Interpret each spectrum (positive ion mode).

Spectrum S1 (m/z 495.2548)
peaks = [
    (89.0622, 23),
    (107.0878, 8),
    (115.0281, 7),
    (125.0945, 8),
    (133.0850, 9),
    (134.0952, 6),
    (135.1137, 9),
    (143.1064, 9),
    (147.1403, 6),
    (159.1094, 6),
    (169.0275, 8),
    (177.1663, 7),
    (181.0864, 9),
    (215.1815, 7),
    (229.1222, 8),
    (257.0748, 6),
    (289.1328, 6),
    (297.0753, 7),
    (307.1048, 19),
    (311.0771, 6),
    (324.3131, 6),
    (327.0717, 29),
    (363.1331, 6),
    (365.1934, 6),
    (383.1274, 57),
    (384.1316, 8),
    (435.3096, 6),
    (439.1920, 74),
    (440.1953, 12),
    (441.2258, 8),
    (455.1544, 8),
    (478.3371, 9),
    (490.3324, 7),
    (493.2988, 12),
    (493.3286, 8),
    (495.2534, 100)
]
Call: Tentative composition C24H40NaO9+. Another ion of the same compound would help confirm this. RT = 8.3 min

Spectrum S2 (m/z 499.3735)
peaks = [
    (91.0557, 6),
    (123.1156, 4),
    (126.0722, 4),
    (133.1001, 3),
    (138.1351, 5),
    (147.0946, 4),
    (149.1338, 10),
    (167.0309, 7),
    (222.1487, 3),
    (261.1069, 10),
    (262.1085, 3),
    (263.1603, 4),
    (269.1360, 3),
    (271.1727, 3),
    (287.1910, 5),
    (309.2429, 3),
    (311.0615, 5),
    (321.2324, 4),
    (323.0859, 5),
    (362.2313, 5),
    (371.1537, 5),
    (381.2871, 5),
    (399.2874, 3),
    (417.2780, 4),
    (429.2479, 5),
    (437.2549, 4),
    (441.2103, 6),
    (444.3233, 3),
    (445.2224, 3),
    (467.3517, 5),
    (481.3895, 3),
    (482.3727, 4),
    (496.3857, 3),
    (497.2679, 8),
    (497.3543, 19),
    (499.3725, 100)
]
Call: Tentative composition C30H52NaO4+. RT = 8.6 min

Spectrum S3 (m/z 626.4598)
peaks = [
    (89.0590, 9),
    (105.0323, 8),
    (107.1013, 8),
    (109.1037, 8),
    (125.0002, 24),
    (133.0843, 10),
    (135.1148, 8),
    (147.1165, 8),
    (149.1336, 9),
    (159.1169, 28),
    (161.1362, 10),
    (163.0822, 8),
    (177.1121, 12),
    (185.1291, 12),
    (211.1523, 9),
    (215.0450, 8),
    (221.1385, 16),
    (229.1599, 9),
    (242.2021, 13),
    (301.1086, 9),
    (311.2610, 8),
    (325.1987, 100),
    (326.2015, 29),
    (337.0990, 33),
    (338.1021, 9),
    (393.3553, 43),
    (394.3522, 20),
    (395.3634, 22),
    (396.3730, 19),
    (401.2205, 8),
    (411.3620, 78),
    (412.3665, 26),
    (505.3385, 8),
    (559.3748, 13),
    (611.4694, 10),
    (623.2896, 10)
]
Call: Tentative composition C35H64NO8+. RT = 8.2 min

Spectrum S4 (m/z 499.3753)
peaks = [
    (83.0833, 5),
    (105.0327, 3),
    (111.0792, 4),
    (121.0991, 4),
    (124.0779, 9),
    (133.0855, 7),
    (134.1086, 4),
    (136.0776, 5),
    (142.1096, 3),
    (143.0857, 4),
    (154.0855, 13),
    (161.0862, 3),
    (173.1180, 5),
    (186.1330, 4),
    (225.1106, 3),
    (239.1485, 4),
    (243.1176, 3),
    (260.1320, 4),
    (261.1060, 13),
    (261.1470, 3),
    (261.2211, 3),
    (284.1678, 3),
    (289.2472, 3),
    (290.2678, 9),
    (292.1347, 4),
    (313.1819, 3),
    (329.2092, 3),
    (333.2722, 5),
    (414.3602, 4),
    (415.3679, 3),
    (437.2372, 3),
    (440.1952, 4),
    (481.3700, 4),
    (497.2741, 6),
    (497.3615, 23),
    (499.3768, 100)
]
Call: Tentative composition C30H52NaO4+. This scan alone may not settle the call. RT = 8.2 min

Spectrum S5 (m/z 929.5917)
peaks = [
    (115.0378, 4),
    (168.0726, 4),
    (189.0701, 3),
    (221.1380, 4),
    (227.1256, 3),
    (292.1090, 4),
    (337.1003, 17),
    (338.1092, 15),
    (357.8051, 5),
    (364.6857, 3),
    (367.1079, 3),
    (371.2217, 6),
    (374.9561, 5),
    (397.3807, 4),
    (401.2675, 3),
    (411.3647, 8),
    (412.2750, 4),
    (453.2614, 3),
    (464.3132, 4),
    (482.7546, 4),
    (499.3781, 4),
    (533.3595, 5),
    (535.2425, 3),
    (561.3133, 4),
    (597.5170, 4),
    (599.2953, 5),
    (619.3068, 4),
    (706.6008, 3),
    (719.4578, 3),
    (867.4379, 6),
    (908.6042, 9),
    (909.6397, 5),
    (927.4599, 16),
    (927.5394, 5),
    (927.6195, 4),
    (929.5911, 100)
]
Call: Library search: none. No confident formula. By mass alone: 115.0378 C5H7O3+. RT = 8.3 min

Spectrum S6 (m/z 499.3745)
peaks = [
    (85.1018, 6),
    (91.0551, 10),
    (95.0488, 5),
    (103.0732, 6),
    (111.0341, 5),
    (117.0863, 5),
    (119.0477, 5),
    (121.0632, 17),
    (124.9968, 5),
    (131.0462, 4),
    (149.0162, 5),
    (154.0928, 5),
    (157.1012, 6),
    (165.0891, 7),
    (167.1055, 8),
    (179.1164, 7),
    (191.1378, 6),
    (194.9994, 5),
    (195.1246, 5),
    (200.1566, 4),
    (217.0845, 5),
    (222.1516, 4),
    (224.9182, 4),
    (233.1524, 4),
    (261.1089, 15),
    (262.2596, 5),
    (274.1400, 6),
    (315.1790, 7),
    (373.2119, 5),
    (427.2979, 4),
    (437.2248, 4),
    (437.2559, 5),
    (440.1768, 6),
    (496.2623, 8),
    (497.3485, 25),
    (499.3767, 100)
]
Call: Tentative composition C30H52NaO4+. RT = 8.3 min

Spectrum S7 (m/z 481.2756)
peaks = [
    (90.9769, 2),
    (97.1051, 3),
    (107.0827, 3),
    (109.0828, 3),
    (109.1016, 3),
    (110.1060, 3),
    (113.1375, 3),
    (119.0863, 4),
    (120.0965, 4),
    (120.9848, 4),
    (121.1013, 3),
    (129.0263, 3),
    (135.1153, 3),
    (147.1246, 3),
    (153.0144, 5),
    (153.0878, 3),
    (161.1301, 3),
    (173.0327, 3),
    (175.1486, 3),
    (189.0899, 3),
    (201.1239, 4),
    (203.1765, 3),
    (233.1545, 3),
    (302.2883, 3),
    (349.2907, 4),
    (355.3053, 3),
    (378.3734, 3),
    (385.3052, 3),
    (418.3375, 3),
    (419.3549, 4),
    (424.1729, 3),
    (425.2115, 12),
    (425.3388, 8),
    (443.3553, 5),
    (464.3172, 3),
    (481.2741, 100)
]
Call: Ion formula C24H42NaO8+; adduct and structure open. Another ion of the same compound would help confirm this. RT = 8.6 min

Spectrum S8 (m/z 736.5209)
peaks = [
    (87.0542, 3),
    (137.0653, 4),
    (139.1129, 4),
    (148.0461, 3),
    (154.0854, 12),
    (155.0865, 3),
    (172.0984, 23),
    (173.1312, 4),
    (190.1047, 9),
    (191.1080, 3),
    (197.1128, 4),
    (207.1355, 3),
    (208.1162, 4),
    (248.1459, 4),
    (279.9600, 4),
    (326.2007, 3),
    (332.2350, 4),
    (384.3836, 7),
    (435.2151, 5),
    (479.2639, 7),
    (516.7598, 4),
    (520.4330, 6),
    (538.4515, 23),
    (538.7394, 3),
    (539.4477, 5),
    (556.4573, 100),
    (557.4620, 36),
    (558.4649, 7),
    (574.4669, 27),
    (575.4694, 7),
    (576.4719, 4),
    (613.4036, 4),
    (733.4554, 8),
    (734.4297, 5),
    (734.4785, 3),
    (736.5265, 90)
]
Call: Ion C38H74NO12+, likely [M+H]+ of C38H73NO12; structure open. Confidence 0.77. RT = 8.6 min.
Ranked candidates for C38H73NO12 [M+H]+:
13% CCCCCCCCCCCCCCCCCCCCCCC(O)C(=O)NC(COC1OC(CO)C(O)C(O)C1O)C(O)C(O)CCCC(=O)O (in silico)
87% not listed
Peak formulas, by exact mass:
m/z 154.0854 C8H12NO2+
m/z 173.1312 C13H17+
m/z 208.1162 C8H18NO5+
m/z 384.3836 C24H50NO2+
m/z 556.4573 C32H62NO6+
m/z 574.4669 C32H64NO7+
m/z 736.5265 C38H74NO12+ (precursor)

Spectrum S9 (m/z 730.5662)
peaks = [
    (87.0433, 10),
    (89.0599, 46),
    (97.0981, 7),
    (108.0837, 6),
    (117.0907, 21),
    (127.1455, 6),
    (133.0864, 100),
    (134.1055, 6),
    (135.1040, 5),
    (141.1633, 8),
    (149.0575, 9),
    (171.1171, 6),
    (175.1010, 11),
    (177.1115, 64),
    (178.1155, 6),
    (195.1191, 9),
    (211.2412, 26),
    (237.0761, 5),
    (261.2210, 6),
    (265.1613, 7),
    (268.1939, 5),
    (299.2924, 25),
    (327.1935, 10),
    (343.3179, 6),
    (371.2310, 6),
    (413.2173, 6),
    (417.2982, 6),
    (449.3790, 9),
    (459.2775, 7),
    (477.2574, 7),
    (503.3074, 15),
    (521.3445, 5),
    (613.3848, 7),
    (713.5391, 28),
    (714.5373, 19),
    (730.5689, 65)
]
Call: Ion C37H80NO12+, likely [M+NH4]+ of C37H76O12; structure open. Confidence 0.74. RT = 8.6 min.
Ranked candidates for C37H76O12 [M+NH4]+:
19% CCCCCCCCCCCCCCCOCCOCCOCCOCCOCCOCCOCCOCCOCCOCCOCCO
81% not listed
Peak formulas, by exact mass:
m/z 87.0433 C4H7O2+
m/z 89.0599 C4H9O2+
m/z 117.0907 C6H13O2+
m/z 133.0864 C6H13O3+
m/z 141.1633 C10H21+
m/z 171.1171 C13H15+
m/z 177.1115 C8H17O4+
m/z 211.2412 C15H31+
m/z 237.0761 C12H13O5+
m/z 261.2210 C18H29O+
m/z 299.2924 C19H39O2+
m/z 327.1935 C21H27O3+
m/z 343.3179 C21H43O3+
m/z 459.2775 C20H43O11+
m/z 503.3074 C22H47O12+
m/z 713.5391 C37H77O12+ (NH3 lost)
m/z 714.5373 C36H76NO12+ (CH4 lost)
m/z 730.5689 C37H80NO12+ (precursor)

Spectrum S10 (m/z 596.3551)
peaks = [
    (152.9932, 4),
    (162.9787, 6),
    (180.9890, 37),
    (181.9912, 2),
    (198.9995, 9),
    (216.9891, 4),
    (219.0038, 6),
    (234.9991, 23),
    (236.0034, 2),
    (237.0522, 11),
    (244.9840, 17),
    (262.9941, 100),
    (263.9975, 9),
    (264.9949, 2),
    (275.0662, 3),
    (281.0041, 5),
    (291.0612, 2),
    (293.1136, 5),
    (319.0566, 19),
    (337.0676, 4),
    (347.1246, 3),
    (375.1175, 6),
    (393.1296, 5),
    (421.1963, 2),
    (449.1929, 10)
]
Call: Tentative composition C28H55NO10P+. Confidence 0.64. RT = 8.5 min.
Peak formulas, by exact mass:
m/z 162.9787 C4H4O5P+
m/z 180.9890 C4H6O6P+
m/z 198.9995 C4H8O7P+
m/z 219.0038 C7H8O6P+
m/z 234.9991 C7H8O7P+
m/z 237.0522 C8H14O6P+
m/z 244.9840 C8H6O7P+
m/z 262.9941 C8H8O8P+
m/z 281.0041 C8H10O9P+
m/z 293.1136 C12H22O6P+
m/z 319.0566 C12H16O8P+

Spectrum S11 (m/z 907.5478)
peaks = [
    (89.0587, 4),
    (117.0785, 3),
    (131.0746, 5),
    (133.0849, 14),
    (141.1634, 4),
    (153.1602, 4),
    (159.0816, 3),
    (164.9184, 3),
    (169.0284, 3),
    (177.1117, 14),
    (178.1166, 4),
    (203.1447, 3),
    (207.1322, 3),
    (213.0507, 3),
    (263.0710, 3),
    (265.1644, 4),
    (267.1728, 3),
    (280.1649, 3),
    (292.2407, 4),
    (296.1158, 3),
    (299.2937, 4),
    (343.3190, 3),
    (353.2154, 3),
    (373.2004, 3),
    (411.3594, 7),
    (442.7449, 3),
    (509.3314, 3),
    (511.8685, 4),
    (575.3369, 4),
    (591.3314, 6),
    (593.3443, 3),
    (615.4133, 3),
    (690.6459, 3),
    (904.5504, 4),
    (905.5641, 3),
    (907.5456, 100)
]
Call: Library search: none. No confident formula. By mass alone: 141.1634 C10H21+, 89.0587 C4H9O2+. Commonly read as 89.0587 (polyethylene glycol unit), though other structures fit. RT = 8.4 min

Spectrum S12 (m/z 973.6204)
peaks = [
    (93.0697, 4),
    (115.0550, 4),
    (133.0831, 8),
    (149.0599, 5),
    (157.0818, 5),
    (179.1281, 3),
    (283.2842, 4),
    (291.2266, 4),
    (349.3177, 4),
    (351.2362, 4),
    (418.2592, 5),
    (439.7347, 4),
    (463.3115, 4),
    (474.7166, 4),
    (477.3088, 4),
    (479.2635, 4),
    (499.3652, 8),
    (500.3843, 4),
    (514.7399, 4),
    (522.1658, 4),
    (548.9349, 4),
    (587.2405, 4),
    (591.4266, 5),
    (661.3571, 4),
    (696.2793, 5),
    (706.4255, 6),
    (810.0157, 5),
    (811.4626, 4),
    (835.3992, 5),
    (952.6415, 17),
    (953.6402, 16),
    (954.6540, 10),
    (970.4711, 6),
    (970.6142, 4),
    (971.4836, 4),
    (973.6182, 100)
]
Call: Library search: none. No confident formula. By mass alone: 93.0697 C7H9+. RT = 8.3 min

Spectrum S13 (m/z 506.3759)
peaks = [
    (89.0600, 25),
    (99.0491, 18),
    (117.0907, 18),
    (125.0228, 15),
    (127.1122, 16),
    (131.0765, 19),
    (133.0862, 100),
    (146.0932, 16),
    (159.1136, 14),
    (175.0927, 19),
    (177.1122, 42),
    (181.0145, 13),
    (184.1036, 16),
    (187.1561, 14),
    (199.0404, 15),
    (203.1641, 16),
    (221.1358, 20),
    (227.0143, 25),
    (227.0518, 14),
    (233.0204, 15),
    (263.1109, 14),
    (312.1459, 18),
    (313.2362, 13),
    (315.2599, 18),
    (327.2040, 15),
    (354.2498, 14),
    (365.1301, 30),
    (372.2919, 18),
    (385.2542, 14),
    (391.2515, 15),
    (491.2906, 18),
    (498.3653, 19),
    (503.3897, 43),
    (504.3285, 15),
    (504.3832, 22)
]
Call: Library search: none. No confident formula. By mass alone: 133.0862 C6H13O3+, 117.0907 C6H13O2+, 89.0600 C4H9O2+. Commonly read as 133.0862 (polyethylene glycol unit), 89.0600 (polyethylene glycol unit), though other structures fit. RT = 8.4 min

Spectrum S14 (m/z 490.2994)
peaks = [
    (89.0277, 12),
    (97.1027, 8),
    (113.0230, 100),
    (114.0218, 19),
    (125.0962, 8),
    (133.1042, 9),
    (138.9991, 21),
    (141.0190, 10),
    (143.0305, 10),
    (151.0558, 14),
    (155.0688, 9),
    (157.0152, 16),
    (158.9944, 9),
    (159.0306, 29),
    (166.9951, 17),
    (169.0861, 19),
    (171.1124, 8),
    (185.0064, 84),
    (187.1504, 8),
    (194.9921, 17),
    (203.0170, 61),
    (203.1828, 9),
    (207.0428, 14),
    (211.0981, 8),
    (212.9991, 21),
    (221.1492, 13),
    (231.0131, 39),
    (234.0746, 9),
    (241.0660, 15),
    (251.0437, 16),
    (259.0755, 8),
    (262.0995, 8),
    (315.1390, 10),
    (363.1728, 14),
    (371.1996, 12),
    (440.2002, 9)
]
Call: Ion formula C24H44NO9+; adduct and structure open. Likely class: Carboxylic acids and derivatives. This scan alone may not settle the call. Confidence 0.95. RT = 8.4 min.
Peak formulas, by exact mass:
m/z 113.0230 C5H5O3+
m/z 125.0962 C8H13O+
m/z 159.0306 C9H5NO2+•
m/z 169.0861 C9H13O3+
m/z 203.0170 C7H7O7+
m/z 231.0131 C8H7O8+
m/z 234.0746 C12H12NO4+

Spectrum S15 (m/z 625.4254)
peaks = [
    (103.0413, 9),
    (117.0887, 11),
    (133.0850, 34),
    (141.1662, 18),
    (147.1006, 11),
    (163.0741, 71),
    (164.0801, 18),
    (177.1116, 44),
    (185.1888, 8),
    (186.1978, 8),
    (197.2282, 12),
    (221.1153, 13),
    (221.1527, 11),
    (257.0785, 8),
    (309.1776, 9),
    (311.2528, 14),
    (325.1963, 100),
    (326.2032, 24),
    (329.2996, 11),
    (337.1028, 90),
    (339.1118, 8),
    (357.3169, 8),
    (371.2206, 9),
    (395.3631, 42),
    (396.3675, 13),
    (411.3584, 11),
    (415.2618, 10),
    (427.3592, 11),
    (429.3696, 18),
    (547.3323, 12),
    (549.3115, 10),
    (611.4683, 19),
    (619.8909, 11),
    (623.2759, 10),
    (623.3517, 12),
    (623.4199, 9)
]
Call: Tentative composition C35H61O9+. This scan alone may not settle the call. RT = 8.2 min

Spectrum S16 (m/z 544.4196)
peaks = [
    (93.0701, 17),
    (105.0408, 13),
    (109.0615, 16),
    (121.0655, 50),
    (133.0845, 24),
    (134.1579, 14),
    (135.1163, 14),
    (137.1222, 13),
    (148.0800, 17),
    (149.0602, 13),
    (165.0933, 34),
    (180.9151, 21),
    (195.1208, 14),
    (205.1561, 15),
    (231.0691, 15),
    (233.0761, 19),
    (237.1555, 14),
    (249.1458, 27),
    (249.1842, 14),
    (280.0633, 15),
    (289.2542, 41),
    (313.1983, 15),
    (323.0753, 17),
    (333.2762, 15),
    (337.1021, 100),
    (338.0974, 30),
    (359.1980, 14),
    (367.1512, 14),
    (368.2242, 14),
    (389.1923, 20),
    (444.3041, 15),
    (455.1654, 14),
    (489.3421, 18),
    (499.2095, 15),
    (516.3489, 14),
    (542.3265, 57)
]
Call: Tentative composition C30H58NO7+. This scan alone may not settle the call. Much of the strong signal is not assigned to this ion. RT = 8.3 min

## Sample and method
Source: Homo sapiens
MS platform: maXis
Study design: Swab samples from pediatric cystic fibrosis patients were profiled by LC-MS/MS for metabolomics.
Method: maXis LC-MS/MS
Clinical group: pediatric cystic fibrosis
Study: Pediatric CF samples
Keywords: Cystic fibrosis, pediatric
MassIVE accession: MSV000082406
